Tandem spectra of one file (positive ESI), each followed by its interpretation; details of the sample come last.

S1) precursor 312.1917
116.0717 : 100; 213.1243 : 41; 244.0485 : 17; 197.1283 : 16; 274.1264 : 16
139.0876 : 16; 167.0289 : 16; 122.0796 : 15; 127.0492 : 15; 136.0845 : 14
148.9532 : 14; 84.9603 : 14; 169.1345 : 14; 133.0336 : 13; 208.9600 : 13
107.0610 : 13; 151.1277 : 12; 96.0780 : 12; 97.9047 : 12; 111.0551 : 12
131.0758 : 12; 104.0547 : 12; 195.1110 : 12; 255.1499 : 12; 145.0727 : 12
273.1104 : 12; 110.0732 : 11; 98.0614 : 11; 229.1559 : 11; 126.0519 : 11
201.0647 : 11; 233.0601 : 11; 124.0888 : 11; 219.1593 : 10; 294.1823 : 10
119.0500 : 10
Ion formula probably C15H26N3O4+. Retention time: 1.1 min.

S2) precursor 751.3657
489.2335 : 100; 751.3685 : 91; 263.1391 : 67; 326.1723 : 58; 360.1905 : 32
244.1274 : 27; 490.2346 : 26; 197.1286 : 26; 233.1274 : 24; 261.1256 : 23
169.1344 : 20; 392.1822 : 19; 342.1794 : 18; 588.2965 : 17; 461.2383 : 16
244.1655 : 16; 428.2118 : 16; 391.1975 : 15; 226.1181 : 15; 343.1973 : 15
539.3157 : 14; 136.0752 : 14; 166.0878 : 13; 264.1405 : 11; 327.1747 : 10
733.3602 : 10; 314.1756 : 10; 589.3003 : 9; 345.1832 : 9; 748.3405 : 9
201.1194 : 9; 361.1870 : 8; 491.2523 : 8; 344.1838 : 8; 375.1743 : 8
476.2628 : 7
Ion formula probably C38H51N6O10+. Retention time: 3.8 min.
Annotated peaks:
  136.0752 C8H10NO+
  169.1344 C9H17N2O+
  197.1286 C10H17N2O2+
  226.1181 C10H16N3O3+
  233.1274 C13H17N2O2+
  244.1274 C10H18N3O4+
  244.1655 C11H22N3O3+
  261.1256 C19H17O+
  263.1391 C14H19N2O3+
  314.1756 C19H24NO3+
  342.1794 C19H24N3O3+
  360.1905 C19H26N3O4+
  428.2118 C18H30N5O7+
  751.3685 precursor
Ranked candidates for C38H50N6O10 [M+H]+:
  CC(C)C(NC(=O)C(N)Cc1ccc(O)cc1)C(=O)N1CCCC1C(=O)NC(CCC(=O)O)C(=O)N1CCCC1C(=O)NC(Cc1ccccc1)C(=O)O: 0.23
  CC(C)C(NC(=O)C1CCCN1C(=O)C(N)Cc1ccc(O)cc1)C(=O)NC(CCC(=O)O)C(=O)N1CCCC1C(=O)NC(Cc1ccccc1)C(=O)O: 0.17
  other: 0.60

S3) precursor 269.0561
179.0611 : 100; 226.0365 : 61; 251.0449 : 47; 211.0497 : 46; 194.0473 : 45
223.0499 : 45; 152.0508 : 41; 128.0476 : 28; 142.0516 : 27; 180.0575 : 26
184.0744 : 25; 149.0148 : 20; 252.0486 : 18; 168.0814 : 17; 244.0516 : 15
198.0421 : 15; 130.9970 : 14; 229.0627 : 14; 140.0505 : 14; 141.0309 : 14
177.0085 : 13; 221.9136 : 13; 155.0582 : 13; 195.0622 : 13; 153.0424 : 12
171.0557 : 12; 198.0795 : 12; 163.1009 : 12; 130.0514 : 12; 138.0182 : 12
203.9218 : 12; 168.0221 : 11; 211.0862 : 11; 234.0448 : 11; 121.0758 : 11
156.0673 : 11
Likely Phenazine-1,6-dicarboxylic acid, O=C(O)c1cccc2nc3c(C(=O)O)cccc3nc12 or a close isomer (C14H8N2O4, [M+H]+). Retention time: 4.2 min.

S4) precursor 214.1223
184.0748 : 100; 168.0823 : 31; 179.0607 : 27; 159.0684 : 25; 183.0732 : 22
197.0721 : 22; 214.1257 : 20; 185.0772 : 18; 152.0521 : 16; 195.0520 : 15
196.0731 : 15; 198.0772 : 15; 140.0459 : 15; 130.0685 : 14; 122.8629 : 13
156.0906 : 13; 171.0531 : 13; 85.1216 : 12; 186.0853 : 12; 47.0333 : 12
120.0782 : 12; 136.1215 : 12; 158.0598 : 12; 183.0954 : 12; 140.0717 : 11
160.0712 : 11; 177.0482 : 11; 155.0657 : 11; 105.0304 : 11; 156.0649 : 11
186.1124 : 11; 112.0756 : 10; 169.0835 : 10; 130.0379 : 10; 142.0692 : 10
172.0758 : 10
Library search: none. No confident formula. Losses from the precursor: C3H6 to 172.0758, C4H8 to 158.0598. Retention time: 4.5 min.

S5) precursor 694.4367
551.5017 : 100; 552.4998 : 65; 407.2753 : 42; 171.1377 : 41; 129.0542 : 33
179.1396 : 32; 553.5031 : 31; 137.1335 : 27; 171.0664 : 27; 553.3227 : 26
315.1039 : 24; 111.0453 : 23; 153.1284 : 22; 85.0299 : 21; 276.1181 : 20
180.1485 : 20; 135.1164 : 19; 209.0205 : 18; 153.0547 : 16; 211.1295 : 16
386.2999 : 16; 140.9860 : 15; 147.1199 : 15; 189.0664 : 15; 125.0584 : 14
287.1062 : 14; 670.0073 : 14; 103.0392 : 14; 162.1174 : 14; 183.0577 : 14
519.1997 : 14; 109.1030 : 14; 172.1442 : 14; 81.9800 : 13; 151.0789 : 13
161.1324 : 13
Ion formula probably C34H64NO13+. This ion alone may not settle the call. Retention time: 7.3 min.

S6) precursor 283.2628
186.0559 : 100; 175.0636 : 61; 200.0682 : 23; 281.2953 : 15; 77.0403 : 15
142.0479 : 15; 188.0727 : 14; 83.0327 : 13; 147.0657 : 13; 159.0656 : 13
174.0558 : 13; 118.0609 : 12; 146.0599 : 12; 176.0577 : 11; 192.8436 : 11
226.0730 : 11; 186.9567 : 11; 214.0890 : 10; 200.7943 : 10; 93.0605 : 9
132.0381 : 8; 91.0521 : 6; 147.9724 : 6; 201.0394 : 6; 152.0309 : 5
Ion formula probably C18H35O2+. The call may need more than this one scan. Some main peaks are unassigned, so the spectrum may be mixed. Retention time: 7.7 min.

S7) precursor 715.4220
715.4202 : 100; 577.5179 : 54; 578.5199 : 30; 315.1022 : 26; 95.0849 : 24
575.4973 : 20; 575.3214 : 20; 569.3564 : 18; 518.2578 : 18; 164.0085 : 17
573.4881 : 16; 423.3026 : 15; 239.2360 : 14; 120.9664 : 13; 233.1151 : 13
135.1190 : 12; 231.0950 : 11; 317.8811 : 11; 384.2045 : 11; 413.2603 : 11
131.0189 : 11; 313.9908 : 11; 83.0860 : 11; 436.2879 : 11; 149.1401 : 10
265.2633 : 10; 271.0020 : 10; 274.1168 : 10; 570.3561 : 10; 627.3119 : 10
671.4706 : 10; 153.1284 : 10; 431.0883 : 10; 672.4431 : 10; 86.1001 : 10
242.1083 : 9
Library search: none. No confident formula. Fragments with one fitting formula: 149.1401 C5H17N4O+, 95.0849 C7H11+, 83.0860 C6H11+. Retention time: 7.9 min.

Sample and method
Study organism: Homo sapiens
Acquired on: maXis
Preparation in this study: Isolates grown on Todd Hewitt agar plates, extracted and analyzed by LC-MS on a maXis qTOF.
Medium: Todd Hewitt agar
Material: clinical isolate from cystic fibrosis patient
Study: CF Strains Todd Hewitt Agar
